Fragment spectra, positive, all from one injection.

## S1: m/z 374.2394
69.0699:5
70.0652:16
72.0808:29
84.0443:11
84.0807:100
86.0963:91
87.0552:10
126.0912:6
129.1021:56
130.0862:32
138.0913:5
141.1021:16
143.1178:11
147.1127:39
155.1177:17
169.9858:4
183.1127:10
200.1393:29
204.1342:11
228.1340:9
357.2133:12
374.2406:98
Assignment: [M+H]+ of C16H31N5O5; a weak lead is asparagylleucyllysine, CC(C)CC(NC(=O)C(N)CC(N)=O)C(=O)NC(CCCCN)C(=O)O or something close to it. Class: Polypeptides. Elutes at 20 s.
Fragment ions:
- 374.2406: C16H32N5O5+ (precursor)
- 357.2133: C16H29N4O5+
- 228.1340: C10H18N3O3+
- 204.1342: C8H18N3O3+
- 200.1393: C9H18N3O2+
- 183.1127: C9H15N2O2+
- 155.1177: C8H15N2O+
- 147.1127: C6H15N2O2+
- 143.1178: C7H15N2O+
- 141.1021: C7H13N2O+
- 138.0913: C8H12NO+
- 130.0862: C6H12NO2+
- 129.1021: C6H13N2O+
- 126.0912: C7H12NO+
- 87.0552: C3H7N2O+
- 86.0963: C5H12N+
- 84.0807: C5H10N+
- 84.0443: C4H6NO+
- 72.0808: C4H10N+
- 70.0652: C4H8N+
- 69.0699: C5H9+
Ranked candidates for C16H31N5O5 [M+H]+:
- asparagylleucyllysine, CC(C)CC(NC(=O)C(N)CC(N)=O)C(=O)NC(CCCCN)C(=O)O: 0.21
- asparagylisoleucyllysine, CCC(C)C(NC(=O)C(N)CC(N)=O)C(=O)NC(CCCCN)C(=O)O: 0.07
- not listed: 0.72

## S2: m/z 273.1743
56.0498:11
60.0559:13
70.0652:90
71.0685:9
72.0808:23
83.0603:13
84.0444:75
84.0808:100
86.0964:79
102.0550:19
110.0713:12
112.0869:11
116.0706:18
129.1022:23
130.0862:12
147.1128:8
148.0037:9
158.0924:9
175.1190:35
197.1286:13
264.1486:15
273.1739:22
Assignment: By mass alone: 129.1022 C6H13N2O+, 112.0869 C5H10N3+, 110.0713 C5H8N3+, 86.0964 C5H12N+, 84.0808 C5H10N+, 84.0444 C4H6NO+, 83.0603 C4H7N2+, 72.0808 C4H10N+, 70.0652 C4H8N+, 56.0498 C3H6N+. Ranked ion formulas (unconfirmed): C12H25N4OS+ (65% of fragment height). Elutes at 29 s.

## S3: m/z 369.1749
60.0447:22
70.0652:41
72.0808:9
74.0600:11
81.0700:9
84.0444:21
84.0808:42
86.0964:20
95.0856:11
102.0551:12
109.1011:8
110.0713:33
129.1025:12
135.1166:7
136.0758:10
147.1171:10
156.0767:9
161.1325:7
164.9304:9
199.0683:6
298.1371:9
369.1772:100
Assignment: By mass alone: 161.1325 C12H17+, 156.0767 C6H10N3O2+, 147.1171 C11H15+, 136.0758 C8H10NO+, 135.1166 C10H15+, 129.1025 C6H13N2O+, 110.0713 C5H8N3+, 109.1011 C8H13+, 102.0551 C4H8NO2+, 95.0856 C7H11+, 86.0964 C5H12N+, 84.0808 C5H10N+, 84.0444 C4H6NO+, 81.0700 C6H9+, 74.0600 C3H8NO+, 72.0808 C4H10N+, 70.0652 C4H8N+, 60.0447 C2H6NO+. Elutes at 32 s.

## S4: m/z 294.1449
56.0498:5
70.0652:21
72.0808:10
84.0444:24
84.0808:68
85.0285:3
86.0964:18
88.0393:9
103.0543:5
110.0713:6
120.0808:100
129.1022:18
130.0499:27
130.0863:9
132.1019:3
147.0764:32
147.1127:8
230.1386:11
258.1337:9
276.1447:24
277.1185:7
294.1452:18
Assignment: Likely Phe-Gln, NC(=O)CCC(NC(=O)C(N)Cc1ccccc1)C(=O)O or a close isomer (C14H19N3O4, [M+H]+). Class: Carboxylic acids and derivatives. Elutes at 39 s.
Fragment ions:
- 294.1452: C14H20N3O4+ (precursor)
- 277.1185: C14H17N2O4+
- 147.1127: C6H15N2O2+
- 147.0764: C5H11N2O3+
- 130.0863: C6H12NO2+
- 130.0499: C5H8NO3+
- 129.1022: C6H13N2O+
- 120.0808: C8H10N+
- 110.0713: C5H8N3+
- 103.0543: C8H7+
- 88.0393: C3H6NO2+
- 86.0964: C5H12N+
- 84.0808: C5H10N+
- 84.0444: C4H6NO+
- 72.0808: C4H10N+
- 70.0652: C4H8N+
- 56.0498: C3H6N+
Ranked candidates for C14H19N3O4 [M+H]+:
- Phe-Gln, NC(=O)CCC(NC(=O)C(N)Cc1ccccc1)C(=O)O: 0.90
- not listed: 0.10

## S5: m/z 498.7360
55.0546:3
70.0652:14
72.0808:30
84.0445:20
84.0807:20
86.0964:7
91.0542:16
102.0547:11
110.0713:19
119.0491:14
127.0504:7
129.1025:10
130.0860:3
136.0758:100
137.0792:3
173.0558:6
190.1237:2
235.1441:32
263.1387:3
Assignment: By mass alone: 173.0558 C6H9N2O4+, 136.0758 C8H10NO+, 129.1025 C6H13N2O+, 127.0504 C5H7N2O2+, 110.0713 C5H8N3+, 102.0547 C4H8NO2+, 91.0542 C7H7+, 86.0964 C5H12N+, 84.0807 C5H10N+, 84.0445 C4H6NO+, 72.0808 C4H10N+, 70.0652 C4H8N+. Elutes at 100 s.

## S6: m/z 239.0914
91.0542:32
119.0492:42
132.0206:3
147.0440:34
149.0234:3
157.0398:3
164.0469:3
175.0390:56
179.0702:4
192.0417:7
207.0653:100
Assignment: [M+H]+ of C12H14O5, probably Methyl sinapate, COC(=O)C=Cc1cc(OC)c(O)c(OC)c1. Elutes at 153 s.
Fragment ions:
- 207.0653: C11H11O4+
- 175.0390: C10H7O3+
- 147.0440: C9H7O2+ coumaroyl acylium
- 119.0492: C8H7O+
- 91.0542: C7H7+ benzyl/tropylium
Ranked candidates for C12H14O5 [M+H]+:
- Methyl sinapate, COC(=O)C=Cc1cc(OC)c(O)c(OC)c1: 0.75
- methyl 5-hydroxy-4-methoxy-2-(1-methoxyethenyl)benzoate, C=C(OC)c1cc(OC)c(O)cc1C(=O)OC: 0.07
- not listed: 0.18

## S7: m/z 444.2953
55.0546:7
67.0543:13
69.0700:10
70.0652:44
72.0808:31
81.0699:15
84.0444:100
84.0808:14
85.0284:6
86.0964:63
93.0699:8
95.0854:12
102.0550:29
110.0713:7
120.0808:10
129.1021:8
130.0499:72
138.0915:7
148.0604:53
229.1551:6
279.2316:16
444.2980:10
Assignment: [M+H]+ of C23H41NO7; a weak lead is 2-(17-carboxyheptadecanoylamino)pentanedioic acid, O=C(O)CCCCCCCCCCCCCCCCC(=O)NC(CCC(=O)O)C(=O)O or something close to it. Class: Carboxylic acids and derivatives. Elutes at 159 s.
Fragment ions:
- 444.2980: C23H42NO7+ (precursor)
- 279.2316: C18H31O2+
- 148.0604: C5H10NO4+
- 138.0915: C8H12NO+
- 130.0499: C5H8NO3+
- 120.0808: C8H10N+
- 102.0550: C4H8NO2+
- 95.0854: C7H11+
- 93.0699: C7H9+
- 86.0964: C5H12N+
- 85.0284: C4H5O2+
- 84.0808: C5H10N+
- 84.0444: C4H6NO+
- 81.0699: C6H9+
- 72.0808: C4H10N+
- 70.0652: C4H8N+
- 69.0700: C5H9+
- 67.0543: C5H7+
- 55.0546: C4H7+
Ranked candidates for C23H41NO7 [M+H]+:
- 2-(17-carboxyheptadecanoylamino)pentanedioic acid, O=C(O)CCCCCCCCCCCCCCCCC(=O)NC(CCC(=O)O)C(=O)O: 0.51
- CC(C)(C)OC(=O)CCCCCCCCCCCCC(=O)NC(CCC(=O)O)C(=O)O: 0.09
- not listed: 0.40

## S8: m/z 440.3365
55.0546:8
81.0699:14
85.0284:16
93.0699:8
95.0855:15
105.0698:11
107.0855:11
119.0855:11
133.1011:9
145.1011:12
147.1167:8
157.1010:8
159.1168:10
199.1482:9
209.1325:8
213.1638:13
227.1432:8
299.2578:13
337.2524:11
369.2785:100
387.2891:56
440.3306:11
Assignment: Likely Cholic Acid, Methyl Ester, COC(=O)CCC(C)C1CCC2C3C(O)CC4CC(O)CCC4(C)C3CC(O)C12C or a close isomer (C25H42O5, [M+NH4]+). Class: Steroids and steroid derivatives. Elutes at 171 s.
Fragment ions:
- 387.2891: C25H39O3+
- 369.2785: C25H37O2+
- 337.2524: C24H33O+
- 299.2578: C18H35O3+
- 227.1432: C16H19O+
- 213.1638: C16H21+
- 209.1325: C16H17+
- 199.1482: C15H19+
- 159.1168: C12H15+
- 157.1010: C12H13+
- 147.1167: C11H15+
- 145.1011: C11H13+
- 133.1011: C10H13+
- 119.0855: C9H11+
- 107.0855: C8H11+
- 105.0698: C8H9+
- 95.0855: C7H11+
- 93.0699: C7H9+
- 85.0284: C4H5O2+
- 81.0699: C6H9+
- 55.0546: C4H7+
Ranked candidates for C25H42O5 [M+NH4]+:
- CC(CC(C)C1CCC2C3C(O)CC4CC(O)CCC4(C)C3CC(O)C12C)C(=O)O: 0.08
- Cholic Acid, Methyl Ester, COC(=O)CCC(C)C1CCC2C3C(O)CC4CC(O)CCC4(C)C3CC(O)C12C: 0.05
- Homocholic acid, CC(CCCC(=O)O)C1CCC2C3C(O)CC4CC(O)CCC4(C)C3CC(O)C12C: 0.04
- not listed: 0.83

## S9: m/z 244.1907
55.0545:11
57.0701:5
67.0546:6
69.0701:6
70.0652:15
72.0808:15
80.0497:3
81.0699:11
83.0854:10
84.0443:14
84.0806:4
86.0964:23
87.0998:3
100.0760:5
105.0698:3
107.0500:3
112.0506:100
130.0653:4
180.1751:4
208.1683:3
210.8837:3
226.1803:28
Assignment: C13H26NO3+; most likely C13H25NO3 as [M+H]+. No structure assigned. Elutes at 348 s.
Fragment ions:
- 226.1803: C13H24NO2+
- 100.0760: C5H10NO+
- 86.0964: C5H12N+
- 84.0443: C4H6NO+
- 83.0854: C6H11+
- 81.0699: C6H9+
- 72.0808: C4H10N+
- 70.0652: C4H8N+
- 69.0701: C5H9+
- 67.0546: C5H7+
- 57.0701: C4H9+
- 55.0545: C4H7+

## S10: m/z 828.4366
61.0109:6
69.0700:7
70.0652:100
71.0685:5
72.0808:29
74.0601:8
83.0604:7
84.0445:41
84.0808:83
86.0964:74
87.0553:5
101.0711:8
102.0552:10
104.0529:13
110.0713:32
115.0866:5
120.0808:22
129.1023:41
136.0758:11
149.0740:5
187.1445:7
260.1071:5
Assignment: By mass alone: 136.0758 C8H10NO+, 129.1023 C6H13N2O+, 120.0808 C8H10N+, 110.0713 C5H8N3+, 102.0552 C4H8NO2+, 101.0711 C4H9N2O+, 87.0553 C3H7N2O+, 86.0964 C5H12N+, 84.0808 C5H10N+, 84.0445 C4H6NO+, 83.0604 C4H7N2+, 74.0601 C3H8NO+, 72.0808 C4H10N+, 70.0652 C4H8N+, 69.0700 C5H9+. Elutes at 360 s.

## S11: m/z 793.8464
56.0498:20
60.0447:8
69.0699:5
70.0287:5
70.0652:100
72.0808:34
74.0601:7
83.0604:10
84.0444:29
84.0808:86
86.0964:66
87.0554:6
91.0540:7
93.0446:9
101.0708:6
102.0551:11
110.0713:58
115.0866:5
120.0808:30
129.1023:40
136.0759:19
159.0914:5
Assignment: By mass alone: 159.0914 C10H11N2+, 136.0759 C8H10NO+, 129.1023 C6H13N2O+, 120.0808 C8H10N+, 115.0866 C5H11N2O+, 110.0713 C5H8N3+, 102.0551 C4H8NO2+, 101.0708 C4H9N2O+, 93.0446 C5H5N2+, 91.0540 C7H7+, 87.0554 C3H7N2O+, 86.0964 C5H12N+, 84.0808 C5H10N+, 84.0444 C4H6NO+, 83.0604 C4H7N2+, 74.0601 C3H8NO+, 72.0808 C4H10N+, 70.0652 C4H8N+, 70.0287 C3H4NO+, 60.0447 C2H6NO+, 56.0498 C3H6N+. Elutes at 369 s.

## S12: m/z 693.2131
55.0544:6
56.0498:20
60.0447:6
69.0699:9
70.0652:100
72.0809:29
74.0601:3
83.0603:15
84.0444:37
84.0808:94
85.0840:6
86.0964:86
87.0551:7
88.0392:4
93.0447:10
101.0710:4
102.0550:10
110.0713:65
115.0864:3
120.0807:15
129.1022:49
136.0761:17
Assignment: By mass alone: 136.0761 C8H10NO+, 129.1022 C6H13N2O+, 120.0807 C8H10N+, 110.0713 C5H8N3+, 102.0550 C4H8NO2+, 93.0447 C5H5N2+, 87.0551 C3H7N2O+, 86.0964 C5H12N+, 84.0808 C5H10N+, 84.0444 C4H6NO+, 83.0603 C4H7N2+, 72.0809 C4H10N+, 70.0652 C4H8N+, 69.0699 C5H9+, 60.0447 C2H6NO+, 56.0498 C3H6N+, 55.0544 C4H7+. Ranked ion formulas (unconfirmed): C31H37N2O16+ (89% of fragment height). Elutes at 369 s.

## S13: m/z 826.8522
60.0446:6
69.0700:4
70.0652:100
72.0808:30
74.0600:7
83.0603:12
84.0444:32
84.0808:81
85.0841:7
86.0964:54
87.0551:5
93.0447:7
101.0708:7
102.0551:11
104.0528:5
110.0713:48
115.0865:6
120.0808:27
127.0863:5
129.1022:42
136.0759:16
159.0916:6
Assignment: By mass alone: 159.0916 C10H11N2+, 136.0759 C8H10NO+, 129.1022 C6H13N2O+, 120.0808 C8H10N+, 115.0865 C5H11N2O+, 110.0713 C5H8N3+, 102.0551 C4H8NO2+, 101.0708 C4H9N2O+, 93.0447 C5H5N2+, 86.0964 C5H12N+, 84.0808 C5H10N+, 84.0444 C4H6NO+, 83.0603 C4H7N2+, 74.0600 C3H8NO+, 72.0808 C4H10N+, 70.0652 C4H8N+, 60.0446 C2H6NO+. Elutes at 370 s.

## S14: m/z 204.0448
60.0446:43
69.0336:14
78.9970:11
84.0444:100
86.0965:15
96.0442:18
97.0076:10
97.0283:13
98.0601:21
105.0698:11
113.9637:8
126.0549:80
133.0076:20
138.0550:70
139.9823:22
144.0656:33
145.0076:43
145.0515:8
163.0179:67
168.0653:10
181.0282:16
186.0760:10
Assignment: By mass alone: 144.0656 C6H10NO3+, 126.0549 C6H8NO2+, 98.0601 C5H8NO+, 97.0283 C5H5O2+, 96.0442 C5H6NO+, 84.0444 C4H6NO+, 69.0336 C4H5O+, 60.0446 C2H6NO+. Elutes at 393 s.

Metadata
Species: Mus musculus
MS platform: Q Exactive
Method: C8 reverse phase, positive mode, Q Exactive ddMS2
Distance from anus: 10 cm
Health: Chagas disease
Treatment: Trypanosoma cruzi infection
Setting: ileum
Time: 89 days post infection
Material: small intestine tissue
Dataset: Mice GIMap Small-Intestine Positive
